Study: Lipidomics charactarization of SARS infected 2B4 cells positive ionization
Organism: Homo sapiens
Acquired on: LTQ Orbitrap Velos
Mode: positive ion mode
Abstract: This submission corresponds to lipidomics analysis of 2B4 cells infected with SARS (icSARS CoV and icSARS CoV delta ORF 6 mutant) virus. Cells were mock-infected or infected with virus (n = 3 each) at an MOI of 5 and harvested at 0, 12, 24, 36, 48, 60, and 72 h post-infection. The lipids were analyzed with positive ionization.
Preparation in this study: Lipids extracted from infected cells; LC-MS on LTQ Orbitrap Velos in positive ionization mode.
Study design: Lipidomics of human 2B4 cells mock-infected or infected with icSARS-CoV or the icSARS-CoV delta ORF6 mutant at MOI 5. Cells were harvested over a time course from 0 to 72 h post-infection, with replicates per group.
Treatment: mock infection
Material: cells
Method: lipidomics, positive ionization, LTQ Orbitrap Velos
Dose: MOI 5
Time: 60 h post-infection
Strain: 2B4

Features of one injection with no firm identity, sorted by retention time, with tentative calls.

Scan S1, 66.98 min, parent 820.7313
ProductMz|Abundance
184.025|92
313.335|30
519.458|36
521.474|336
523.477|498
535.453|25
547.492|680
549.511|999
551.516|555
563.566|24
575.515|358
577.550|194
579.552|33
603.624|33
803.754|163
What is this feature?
The ion is C51H98NO6+. This scan alone may not settle the call.

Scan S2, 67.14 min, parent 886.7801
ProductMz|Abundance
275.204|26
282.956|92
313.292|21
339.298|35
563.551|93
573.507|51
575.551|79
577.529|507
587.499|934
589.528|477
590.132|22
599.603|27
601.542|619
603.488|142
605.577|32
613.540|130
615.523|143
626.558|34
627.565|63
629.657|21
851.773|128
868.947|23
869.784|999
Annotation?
Ion formula probably C56H104NO6+.

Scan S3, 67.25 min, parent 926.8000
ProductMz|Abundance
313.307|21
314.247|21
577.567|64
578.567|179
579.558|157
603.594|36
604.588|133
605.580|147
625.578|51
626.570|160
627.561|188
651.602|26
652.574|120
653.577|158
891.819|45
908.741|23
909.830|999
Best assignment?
Ion formula probably C59H106NO6+. What was isolated is the M+2 isotope of that ion.

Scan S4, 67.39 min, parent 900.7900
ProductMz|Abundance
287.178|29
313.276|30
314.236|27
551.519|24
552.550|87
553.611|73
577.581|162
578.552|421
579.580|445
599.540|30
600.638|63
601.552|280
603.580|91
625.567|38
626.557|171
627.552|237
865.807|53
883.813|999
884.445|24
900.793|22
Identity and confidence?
Ion formula probably C57H106NO6+. This scan alone may not settle the call.

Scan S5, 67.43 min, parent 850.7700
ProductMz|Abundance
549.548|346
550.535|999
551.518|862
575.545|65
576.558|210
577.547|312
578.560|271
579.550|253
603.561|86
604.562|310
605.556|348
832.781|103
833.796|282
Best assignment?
Ion formula probably C53H102NO6+. What was isolated is the M+2 isotope of that ion.

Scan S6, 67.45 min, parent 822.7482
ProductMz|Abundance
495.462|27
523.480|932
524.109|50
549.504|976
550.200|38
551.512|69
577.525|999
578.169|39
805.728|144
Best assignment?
The ion is C51H100NO6+. This scan alone may not settle the call.

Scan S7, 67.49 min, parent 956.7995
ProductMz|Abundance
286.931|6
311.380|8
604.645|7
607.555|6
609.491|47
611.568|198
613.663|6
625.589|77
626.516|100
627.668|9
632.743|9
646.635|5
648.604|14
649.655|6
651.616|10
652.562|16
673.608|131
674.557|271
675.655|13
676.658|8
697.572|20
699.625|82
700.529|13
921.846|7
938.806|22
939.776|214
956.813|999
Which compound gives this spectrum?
Ion formula probably C63H106NO5+. This scan alone may not settle the call. (p = 0.72).
Annotated peaks: 625.589 = C43H77O2+; 648.604 = C45H78NO+; 652.562 = C43H74NO3+; 673.608 = C44H81O4+; 674.557 = C46H74O3+•; 697.572 = C45H77O5+; 699.625 = C46H83O4+; 939.776 = C63H103O5+ (loss of NH3)

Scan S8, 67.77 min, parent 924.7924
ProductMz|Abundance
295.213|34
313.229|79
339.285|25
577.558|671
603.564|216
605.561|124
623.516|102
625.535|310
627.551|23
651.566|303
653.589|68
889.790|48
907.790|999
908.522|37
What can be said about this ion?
Ion formula probably C59H106NO6+. This scan alone may not settle the call. (p = 0.77).
Annotated peaks: 605.561 = C43H73O+; 625.535 = C38H73O6+; 651.566 = C44H75O3+; 907.790 = C59H105NO5+•

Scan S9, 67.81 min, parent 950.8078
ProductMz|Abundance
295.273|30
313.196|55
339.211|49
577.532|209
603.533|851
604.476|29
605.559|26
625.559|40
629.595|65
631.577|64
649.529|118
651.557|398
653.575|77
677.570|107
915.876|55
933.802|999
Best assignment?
The ion is C61H108NO6+.

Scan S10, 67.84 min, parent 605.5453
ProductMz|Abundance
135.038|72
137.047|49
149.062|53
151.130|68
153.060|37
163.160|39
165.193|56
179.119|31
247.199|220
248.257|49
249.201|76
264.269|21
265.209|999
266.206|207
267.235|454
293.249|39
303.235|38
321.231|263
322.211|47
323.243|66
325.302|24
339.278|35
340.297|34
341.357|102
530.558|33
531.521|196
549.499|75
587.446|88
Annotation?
The ion is C39H73O4+. This scan alone may not settle the call.

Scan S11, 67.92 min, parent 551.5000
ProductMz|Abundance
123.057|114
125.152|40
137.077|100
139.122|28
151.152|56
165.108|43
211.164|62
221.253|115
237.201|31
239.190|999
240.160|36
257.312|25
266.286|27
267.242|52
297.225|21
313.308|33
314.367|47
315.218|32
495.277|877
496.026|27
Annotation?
Ion formula probably C35H67O4+. This scan alone may not settle the call.

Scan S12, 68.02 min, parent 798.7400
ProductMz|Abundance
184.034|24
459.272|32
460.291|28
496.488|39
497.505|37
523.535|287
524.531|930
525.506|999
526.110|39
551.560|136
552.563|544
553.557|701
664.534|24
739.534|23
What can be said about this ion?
Ion formula probably C49H98NO6+. What was isolated is the M+2 isotope of that ion.

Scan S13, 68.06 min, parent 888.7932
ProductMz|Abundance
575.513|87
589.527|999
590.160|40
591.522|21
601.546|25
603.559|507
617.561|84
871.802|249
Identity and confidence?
Ion formula probably C56H106NO6+.

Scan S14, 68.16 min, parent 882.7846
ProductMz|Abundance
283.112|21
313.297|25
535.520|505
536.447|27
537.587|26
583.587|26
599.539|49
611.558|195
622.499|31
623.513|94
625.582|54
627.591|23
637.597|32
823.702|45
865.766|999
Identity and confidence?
Ion formula probably C57H104NO5+.

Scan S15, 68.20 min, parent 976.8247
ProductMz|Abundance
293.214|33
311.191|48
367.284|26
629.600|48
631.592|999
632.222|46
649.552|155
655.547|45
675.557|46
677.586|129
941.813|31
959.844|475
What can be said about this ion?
Ion formula probably C63H110NO6+. This scan alone may not settle the call.

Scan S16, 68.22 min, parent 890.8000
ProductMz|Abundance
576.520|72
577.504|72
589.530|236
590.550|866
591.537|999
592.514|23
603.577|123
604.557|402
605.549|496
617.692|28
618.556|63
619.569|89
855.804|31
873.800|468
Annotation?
Ion formula probably C56H106NO6+. What was isolated is the M+2 isotope of that ion.
